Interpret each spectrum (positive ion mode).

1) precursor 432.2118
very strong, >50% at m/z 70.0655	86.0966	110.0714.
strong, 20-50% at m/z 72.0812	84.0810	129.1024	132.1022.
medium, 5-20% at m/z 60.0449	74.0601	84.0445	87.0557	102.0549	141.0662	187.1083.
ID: Best ion formula, uncertain: C17H30N5O8+. A better scan would help confirm this. Observed at 1.0 min.
Annotated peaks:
60.0449 = C2H6NO+
70.0655 = C4H8N+
72.0812 = C4H10N+
74.0601 = C3H8NO+
84.0445 = C4H6NO+
84.0810 = C5H10N+
86.0966 = C5H12N+
87.0557 = C3H7N2O+
102.0549 = C4H8NO2+
110.0714 = C5H8N3+
129.1024 = C6H13N2O+
132.1022 = C6H14NO2+
141.0662 = C6H9N2O2+
187.1083 = C8H15N2O3+

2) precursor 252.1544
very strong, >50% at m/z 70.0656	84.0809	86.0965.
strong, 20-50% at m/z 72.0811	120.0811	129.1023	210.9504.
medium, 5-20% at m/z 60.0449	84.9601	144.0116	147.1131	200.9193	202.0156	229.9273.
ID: By mass alone: 147.1131 C6H15N2O2+, 120.0811 C8H10N+, 86.0965 C5H12N+, 84.0809 C5H10N+, 72.0811 C4H10N+, 70.0656 C4H8N+, 60.0449 C2H6NO+. Often a marker: 120.0811 (phenylalanine immonium), 86.0965 (leucine or isoleucine immonium), 84.0809 (lysine or pipecolate immonium); isomers are possible. No formula scored well. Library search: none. Observed at 1.1 min.

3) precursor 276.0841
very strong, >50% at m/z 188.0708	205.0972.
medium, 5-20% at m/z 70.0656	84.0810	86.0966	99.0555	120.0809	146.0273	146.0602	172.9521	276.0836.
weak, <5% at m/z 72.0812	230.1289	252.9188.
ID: By mass alone: 120.0809 C8H10N+, 99.0555 C4H7N2O+, 86.0966 C5H12N+, 84.0810 C5H10N+, 70.0656 C4H8N+. No formula scored well. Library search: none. Observed at 1.6 min.
